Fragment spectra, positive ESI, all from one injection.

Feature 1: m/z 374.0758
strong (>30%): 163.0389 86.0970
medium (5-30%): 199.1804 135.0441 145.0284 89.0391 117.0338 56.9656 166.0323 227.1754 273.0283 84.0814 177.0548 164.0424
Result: Tentative formulas, best first: C11H20NO11S+ (score 0.13, explains 72%). By mass alone: 89.0391 C7H5+, 86.0970 C5H12N+, 84.0814 C5H10N+. Commonly read as 86.0970 (leucine or isoleucine immonium), though other structures fit. Collision energy 27.5.

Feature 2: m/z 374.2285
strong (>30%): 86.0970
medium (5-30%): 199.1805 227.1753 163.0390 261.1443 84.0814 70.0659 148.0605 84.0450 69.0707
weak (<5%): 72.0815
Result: [M+H]+ of C17H31N3O6; a weak lead is Ile-Ile-Glu, CCC(C)C(N)C(=O)NC(C(=O)NC(CCC(=O)O)C(=O)O)C(C)CC or something close to it. Collision energy 27.5.
Candidates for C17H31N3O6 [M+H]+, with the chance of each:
- Ile-Ile-Glu, CCC(C)C(N)C(=O)NC(C(=O)NC(CCC(=O)O)C(=O)O)C(C)CC: 16%
- Leu-Leu-Glu, CC(C)CC(N)C(=O)NC(CC(C)C)C(=O)NC(CCC(=O)O)C(=O)O: 10%
- Ile-Leu-Glu, CCC(C)C(N)C(=O)NC(CC(C)C)C(=O)NC(CCC(=O)O)C(=O)O: 7%
- Leu-Ile-Glu, CCC(C)C(NC(=O)C(N)CC(C)C)C(=O)NC(CCC(=O)O)C(=O)O: 5%
- none of these: 62%
Fragment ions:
- 69.0707: C5H9+
- 70.0659: C4H8N+
- 72.0815: C4H10N+
- 84.0450: C4H6NO+
- 84.0814: C5H10N+
- 86.0970: C5H12N+
- 148.0605: C5H10NO4+
- 163.0390: C9H7O3+
- 199.1805: C11H23N2O+
- 227.1753: C12H23N2O2+
- 261.1443: C11H21N2O5+

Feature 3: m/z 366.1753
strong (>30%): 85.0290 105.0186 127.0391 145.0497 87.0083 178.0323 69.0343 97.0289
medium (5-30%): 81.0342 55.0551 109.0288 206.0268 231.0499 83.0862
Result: [M+NH4]+ of C15H24O9; a weak lead is CCC=CCCOC1OC(COC(=O)CC(=O)O)C(O)C(O)C1O or something close to it. Collision energy 27.5.
Candidates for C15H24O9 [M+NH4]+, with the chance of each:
- CCC=CCCOC1OC(COC(=O)CC(=O)O)C(O)C(O)C1O: 43%
- none of these: 57%
Fragment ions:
- 55.0551: C4H7+
- 69.0343: C4H5O+
- 81.0342: C5H5O+
- 83.0862: C6H11+
- 85.0290: C4H5O2+
- 87.0083: C3H3O3+
- 97.0289: C5H5O2+
- 105.0186: C3H5O4+
- 109.0288: C6H5O2+
- 127.0391: C6H7O3+
- 145.0497: C6H9O4+

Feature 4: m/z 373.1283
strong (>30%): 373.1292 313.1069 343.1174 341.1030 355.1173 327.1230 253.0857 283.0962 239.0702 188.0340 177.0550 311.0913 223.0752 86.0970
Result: Mass differences fit H2O to 355.1173, CH2O to 343.1174, CH4O to 341.1030, C2H4O2 to 313.1069. By mass alone: 86.0970 C5H12N+. Commonly read as 86.0970 (leucine or isoleucine immonium), though other structures fit. Collision energy 27.5.

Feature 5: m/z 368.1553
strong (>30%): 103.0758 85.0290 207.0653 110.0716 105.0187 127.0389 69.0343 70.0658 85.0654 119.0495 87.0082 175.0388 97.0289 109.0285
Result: By mass alone: 127.0389 C6H7O3+, 110.0716 C5H8N3+, 109.0285 C6H5O2+, 105.0187 C3H5O4+, 103.0758 C5H11O2+, 97.0289 C5H5O2+, 87.0082 C3H3O3+, 85.0654 C5H9O+. Commonly read as 110.0716 (histidine immonium), though other structures fit. Collision energy 27.5.

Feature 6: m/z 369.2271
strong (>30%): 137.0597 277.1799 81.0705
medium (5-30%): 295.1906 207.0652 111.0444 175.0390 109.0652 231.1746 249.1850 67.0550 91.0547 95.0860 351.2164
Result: Likely formula C20H32O6 ([M+H]+, ion C20H33O6+). Collision energy 27.5.
Fragment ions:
- 67.0550: C5H7+
- 81.0705: C6H9+
- 91.0547: C7H7+
- 95.0860: C7H11+
- 109.0652: C7H9O+
- 111.0444: C6H7O2+
- 137.0597: C8H9O2+
- 175.0390: C10H7O3+
- 231.1746: C16H23O+
- 249.1850: C16H25O2+
- 277.1799: C17H25O3+ (C3H8O3 lost)
- 295.1906: C17H27O4+ (C3H6O2 lost)
- 351.2164: C20H31O5+ (H2O lost)

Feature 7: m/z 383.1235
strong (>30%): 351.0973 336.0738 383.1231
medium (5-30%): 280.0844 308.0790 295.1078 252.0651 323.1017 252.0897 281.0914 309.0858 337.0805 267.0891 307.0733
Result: Likely formula C20H18N2O6 ([M+H]+, ion C20H19N2O6+). Collision energy 27.5.
Fragment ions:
- 252.0651: C15H10NO3+
- 252.0897: C15H12N2O2+•
- 280.0844: C16H12N2O3+•
- 295.1078: C17H15N2O3+ (C3H4O3 lost)
- 308.0790: C17H12N2O4+•
- 336.0738: C18H12N2O5+•
- 351.0973: C19H15N2O5+ (CH4O lost)
- 383.1231: C20H19N2O6+ (precursor)

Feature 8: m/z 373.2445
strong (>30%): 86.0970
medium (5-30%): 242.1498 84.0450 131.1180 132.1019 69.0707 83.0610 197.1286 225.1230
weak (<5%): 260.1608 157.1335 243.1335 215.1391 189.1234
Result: [M+H]+ of C17H32N4O5; a weak lead is Gln-Leu-Ile, CCC(C)C(NC(=O)C(CC(C)C)NC(=O)C(N)CCC(N)=O)C(=O)O or something close to it. Collision energy 27.5.
Fragment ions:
- 69.0707: C5H9+
- 83.0610: C4H7N2+
- 84.0450: C4H6NO+
- 86.0970: C5H12N+
- 131.1180: C6H15N2O+
- 132.1019: C6H14NO2+
- 157.1335: C8H17N2O+
- 189.1234: C8H17N2O3+
- 197.1286: C10H17N2O2+
- 215.1391: C10H19N2O3+
- 225.1230: C11H17N2O3+
- 242.1498: C11H20N3O3+
- 243.1335: C11H19N2O4+
- 260.1608: C11H22N3O4+

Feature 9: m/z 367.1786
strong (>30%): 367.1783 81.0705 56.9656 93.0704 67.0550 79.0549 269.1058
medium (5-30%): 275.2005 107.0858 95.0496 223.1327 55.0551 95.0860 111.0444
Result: By mass alone: 111.0444 C6H7O2+, 107.0858 C8H11+, 95.0860 C7H11+, 95.0496 C6H7O+, 93.0704 C7H9+. Collision energy 27.5.

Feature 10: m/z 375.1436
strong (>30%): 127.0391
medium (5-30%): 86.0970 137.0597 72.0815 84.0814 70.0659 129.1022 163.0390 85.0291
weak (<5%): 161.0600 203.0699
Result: By mass alone: 129.1022 C6H13N2O+, 127.0391 C6H7O3+, 86.0970 C5H12N+. Commonly read as 86.0970 (leucine or isoleucine immonium), though other structures fit. Collision energy 27.5.

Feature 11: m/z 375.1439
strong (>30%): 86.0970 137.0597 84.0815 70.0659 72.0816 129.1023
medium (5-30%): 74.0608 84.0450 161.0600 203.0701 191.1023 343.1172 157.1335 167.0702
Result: Mass differences fit CH4O to 343.1172. By mass alone: 157.1335 C8H17N2O+, 129.1023 C6H13N2O+, 86.0970 C5H12N+. Commonly read as 86.0970 (leucine or isoleucine immonium), though other structures fit. Collision energy 27.5.

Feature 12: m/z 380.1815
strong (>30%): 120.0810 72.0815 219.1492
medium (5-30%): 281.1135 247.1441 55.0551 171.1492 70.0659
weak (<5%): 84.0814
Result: [M+H]+ of C18H25N3O6; a weak lead is Val-Phe-Asp, CC(C)C(N)C(=O)NC(Cc1ccccc1)C(=O)NC(CC(=O)O)C(=O)O or something close to it. Class: Polypeptides. Collision energy 27.5.
Candidates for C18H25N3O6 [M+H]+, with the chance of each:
- Val-Phe-Asp, CC(C)C(N)C(=O)NC(Cc1ccccc1)C(=O)NC(CC(=O)O)C(=O)O: 64%
- none of these: 36%
Fragment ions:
- 55.0551: C4H7+
- 70.0659: C4H8N+
- 72.0815: C4H10N+
- 84.0814: C5H10N+
- 120.0810: C8H10N+
- 171.1492: C9H19N2O+
- 219.1492: C13H19N2O+
- 247.1441: C14H19N2O2+
- 281.1135: C13H17N2O5+ (C5H9NO lost)

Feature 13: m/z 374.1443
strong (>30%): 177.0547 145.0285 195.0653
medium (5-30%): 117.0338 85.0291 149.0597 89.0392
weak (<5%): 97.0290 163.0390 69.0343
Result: [M+NH4]+ of C16H20O9; a weak lead is COc1cc(C=CC(=O)O)ccc1OC1OC(CO)C(O)C(O)C1O or something close to it. Collision energy 27.5.
Candidates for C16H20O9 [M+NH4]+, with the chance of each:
- COc1cc(C=CC(=O)O)ccc1OC1OC(CO)C(O)C(O)C1O: 61%
- Feruloyl Hexoside, COc1cc(C=CC(=O)OC2OC(CO)C(O)C(O)C2O)ccc1O: 12%
- none of these: 27%
Fragment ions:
- 69.0343: C4H5O+
- 85.0291: C4H5O2+
- 89.0392: C7H5+
- 97.0290: C5H5O2+
- 117.0338: C8H5O+
- 145.0285: C9H5O2+
- 149.0597: C9H9O2+
- 163.0390: C9H7O3+
- 177.0547: C10H9O3+
- 195.0653: C10H11O4+

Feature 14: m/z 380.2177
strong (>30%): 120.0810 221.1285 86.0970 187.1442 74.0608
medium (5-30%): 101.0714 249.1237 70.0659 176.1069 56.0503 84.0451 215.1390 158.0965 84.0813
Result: Likely formula C19H29N3O5 ([M+H]+, ion C19H30N3O5+). Collision energy 27.5.
Candidates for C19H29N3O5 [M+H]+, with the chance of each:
- Thr-Phe-Ile, CCC(C)C(NC(=O)C(Cc1ccccc1)NC(=O)C(N)C(C)O)C(=O)O: 16%
- Thr-Phe-Leu, CC(C)CC(NC(=O)C(Cc1ccccc1)NC(=O)C(N)C(C)O)C(=O)O: 5%
- none of these: 79%
Fragment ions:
- 56.0503: C3H6N+
- 70.0659: C4H8N+
- 74.0608: C3H8NO+
- 84.0451: C4H6NO+
- 84.0813: C5H10N+
- 86.0970: C5H12N+
- 101.0714: C4H9N2O+
- 120.0810: C8H10N+
- 158.0965: C11H12N+
- 176.1069: C11H14NO+
- 187.1442: C9H19N2O2+
- 215.1390: C10H19N2O3+
- 221.1285: C12H17N2O2+
- 249.1237: C13H17N2O3+

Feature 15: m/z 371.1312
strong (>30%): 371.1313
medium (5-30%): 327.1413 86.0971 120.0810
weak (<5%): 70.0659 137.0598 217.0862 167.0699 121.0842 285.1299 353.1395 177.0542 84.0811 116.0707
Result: Mass differences fit CO2 to 327.1413. By mass alone: 137.0598 C8H9O2+, 120.0810 C8H10N+, 116.0707 C5H10NO2+, 84.0811 C5H10N+. Commonly read as 120.0810 (phenylalanine immonium), though other structures fit. Collision energy 27.5.

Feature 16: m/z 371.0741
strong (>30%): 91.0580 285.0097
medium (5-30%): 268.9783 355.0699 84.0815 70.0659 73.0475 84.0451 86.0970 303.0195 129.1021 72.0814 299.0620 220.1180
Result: By mass alone: 129.1021 C6H13N2O+, 86.0970 C5H12N+. Collision energy 27.5.

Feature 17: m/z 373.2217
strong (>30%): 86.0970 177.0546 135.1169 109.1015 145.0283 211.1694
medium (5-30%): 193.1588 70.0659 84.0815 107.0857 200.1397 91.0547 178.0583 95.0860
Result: Mass differences fit C6H10O5 to 211.1694, C6H12O6 to 193.1588. By mass alone: 135.1169 C10H15+, 109.1015 C8H13+, 107.0857 C8H11+, 95.0860 C7H11+, 91.0547 C7H7+, 86.0970 C5H12N+. Commonly read as 91.0547 (benzyl or tropylium), 86.0970 (leucine or isoleucine immonium), though other structures fit. Collision energy 27.5.

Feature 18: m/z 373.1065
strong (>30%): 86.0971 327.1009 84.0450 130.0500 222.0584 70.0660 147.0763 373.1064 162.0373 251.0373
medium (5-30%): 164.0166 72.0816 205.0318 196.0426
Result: Mass differences fit CH2O2 to 327.1009. By mass alone: 147.0763 C5H11N2O3+, 130.0500 C5H8NO3+. Collision energy 27.5.

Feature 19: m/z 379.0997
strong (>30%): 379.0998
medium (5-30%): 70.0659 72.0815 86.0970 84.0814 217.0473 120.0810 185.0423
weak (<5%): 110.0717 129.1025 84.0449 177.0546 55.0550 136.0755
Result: Mass differences fit C6H10O5 to 217.0473. By mass alone: 136.0755 C8H10NO+, 129.1025 C6H13N2O+, 120.0810 C8H10N+, 110.0717 C5H8N3+, 86.0970 C5H12N+, 84.0449 C4H6NO+. Commonly read as 120.0810 (phenylalanine immonium), 110.0717 (histidine immonium), 84.0449 (glutamate or glutamine fragment), though other structures fit. Collision energy 27.5.

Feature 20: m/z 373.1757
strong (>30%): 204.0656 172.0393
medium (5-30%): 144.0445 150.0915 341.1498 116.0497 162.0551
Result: Ion formula probably C20H25N2O5+. Collision energy 27.5.
Fragment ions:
- 116.0497: C8H6N+
- 144.0445: C9H6NO+
- 150.0915: C9H12NO+
- 162.0551: C9H8NO2+
- 172.0393: C10H6NO2+
- 204.0656: C11H10NO3+
- 341.1498: C19H21N2O4+ (CH4O lost)

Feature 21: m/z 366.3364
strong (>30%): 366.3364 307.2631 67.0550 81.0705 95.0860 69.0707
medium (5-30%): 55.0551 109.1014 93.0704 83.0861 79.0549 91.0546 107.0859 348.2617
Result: Tentatively the lipid FA 18:2 ester of choline (C23H44NO2, [M]+). Collision energy 27.5.
Fragment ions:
- 55.0551: C4H7+
- 67.0550: C5H7+
- 69.0707: C5H9+
- 79.0549: C6H7+
- 81.0705: C6H9+
- 83.0861: C6H11+
- 91.0546: C7H7+
- 93.0704: C7H9+
- 95.0860: C7H11+
- 107.0859: C8H11+
- 109.1014: C8H13+
- 307.2631: C20H35O2+ (C3H9N lost)
- 366.3364: C23H44NO2+ (precursor)

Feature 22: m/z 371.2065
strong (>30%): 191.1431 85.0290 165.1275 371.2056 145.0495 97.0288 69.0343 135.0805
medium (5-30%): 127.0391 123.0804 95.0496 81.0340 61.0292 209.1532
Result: Mass differences fit C6H10O5 to 209.1532, C6H12O6 to 191.1431. By mass alone: 165.1275 C11H17O+, 145.0495 C6H9O4+, 135.0805 C9H11O+, 127.0391 C6H7O3+, 123.0804 C8H11O+, 97.0288 C5H5O2+, 95.0496 C6H7O+, 81.0340 C5H5O+. Collision energy 27.5.

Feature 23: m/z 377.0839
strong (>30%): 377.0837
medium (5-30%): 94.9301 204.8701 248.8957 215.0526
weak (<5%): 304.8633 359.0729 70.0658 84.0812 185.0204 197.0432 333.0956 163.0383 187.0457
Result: Mass differences fit H2O to 359.0729. By mass alone: 84.0812 C5H10N+. Collision energy 27.5.

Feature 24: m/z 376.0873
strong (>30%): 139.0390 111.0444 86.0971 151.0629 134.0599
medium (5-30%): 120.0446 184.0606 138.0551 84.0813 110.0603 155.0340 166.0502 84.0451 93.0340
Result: By mass alone: 155.0340 C7H7O4+, 139.0390 C7H7O3+, 138.0551 C7H8NO2+, 134.0599 C8H8NO+, 111.0444 C6H7O2+, 110.0603 C6H8NO+, 93.0340 C6H5O+, 84.0813 C5H10N+. Commonly read as 84.0813 (lysine or pipecolate immonium), though other structures fit. Collision energy 27.5.

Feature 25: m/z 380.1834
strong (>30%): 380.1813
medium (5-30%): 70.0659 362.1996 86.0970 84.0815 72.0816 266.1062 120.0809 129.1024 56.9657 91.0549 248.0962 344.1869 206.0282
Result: By mass alone: 129.1024 C6H13N2O+, 120.0809 C8H10N+, 86.0970 C5H12N+. Commonly read as 120.0809 (phenylalanine immonium), 86.0970 (leucine or isoleucine immonium), though other structures fit. Collision energy 27.5.

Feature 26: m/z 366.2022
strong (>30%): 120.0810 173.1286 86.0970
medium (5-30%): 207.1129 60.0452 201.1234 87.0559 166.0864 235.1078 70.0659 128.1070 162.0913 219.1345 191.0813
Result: [M+H]+ of C18H27N3O5; a weak lead is Ser-Leu-Phe, CC(C)CC(NC(=O)C(N)CO)C(=O)NC(Cc1ccccc1)C(=O)O or something close to it. Collision energy 27.5.
Candidates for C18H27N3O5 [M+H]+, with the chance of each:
- Ser-Leu-Phe, CC(C)CC(NC(=O)C(N)CO)C(=O)NC(Cc1ccccc1)C(=O)O: 26%
- Ser-Ile-Phe, CCC(C)C(NC(=O)C(N)CO)C(=O)NC(Cc1ccccc1)C(=O)O: 7%
- none of these: 67%
Fragment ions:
- 60.0452: C2H6NO+
- 70.0659: C4H8N+
- 86.0970: C5H12N+
- 87.0559: C3H7N2O+
- 120.0810: C8H10N+
- 128.1070: C7H14NO+
- 162.0913: C10H12NO+
- 166.0864: C9H12NO2+
- 173.1286: C8H17N2O2+
- 191.0813: C10H11N2O2+
- 201.1234: C9H17N2O3+
- 207.1129: C11H15N2O2+
- 219.1345: C9H19N2O4+
- 235.1078: C12H15N2O3+

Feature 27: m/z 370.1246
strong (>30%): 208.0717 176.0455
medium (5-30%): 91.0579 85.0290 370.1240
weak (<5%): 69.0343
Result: Tentative formulas, best first: C15H20N3O8+ (score 0.47, explains 62%). Mass differences fit C6H10O5 to 208.0717. By mass alone: 85.0290 C4H5O2+. Collision energy 27.5.

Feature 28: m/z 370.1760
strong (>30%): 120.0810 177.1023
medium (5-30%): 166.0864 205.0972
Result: [M+H]+ of C20H23N3O4; probably Phe-Gly-Phe, NC(Cc1ccccc1)C(=O)NCC(=O)NC(Cc1ccccc1)C(=O)O or a near isomer. Collision energy 27.5.
Candidates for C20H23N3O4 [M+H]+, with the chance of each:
- Phe-Gly-Phe, NC(Cc1ccccc1)C(=O)NCC(=O)NC(Cc1ccccc1)C(=O)O: 76%
- none of these: 24%
Fragment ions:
- 120.0810: C8H10N+
- 166.0864: C9H12NO2+
- 177.1023: C10H13N2O+
- 205.0972: C11H13N2O2+

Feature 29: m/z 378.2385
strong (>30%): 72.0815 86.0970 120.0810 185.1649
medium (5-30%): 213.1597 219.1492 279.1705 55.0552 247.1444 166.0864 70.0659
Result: [M+H]+ of C20H31N3O4; a weak lead is Val-Ile-Phe, CCC(C)C(NC(=O)C(N)C(C)C)C(=O)NC(Cc1ccccc1)C(=O)O or something close to it. Collision energy 27.5.
Candidates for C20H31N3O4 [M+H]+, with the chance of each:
- Val-Leu-Phe, CC(C)CC(NC(=O)C(N)C(C)C)C(=O)NC(Cc1ccccc1)C(=O)O: 19%
- Val-Ile-Phe, CCC(C)C(NC(=O)C(N)C(C)C)C(=O)NC(Cc1ccccc1)C(=O)O: 8%
- none of these: 73%
Fragment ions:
- 55.0552: C4H7+
- 70.0659: C4H8N+
- 72.0815: C4H10N+
- 86.0970: C5H12N+
- 120.0810: C8H10N+
- 166.0864: C9H12NO2+
- 185.1649: C10H21N2O+
- 213.1597: C11H21N2O2+
- 219.1492: C13H19N2O+
- 247.1444: C14H19N2O2+
- 279.1705: C15H23N2O3+ (C5H9NO lost)

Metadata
Organism listed for the study: Portulaca oleracea
MS platform: Q Exactive
Title: Reference metabolome of Portulaca oleracea, several tissues, redundant spectra removed
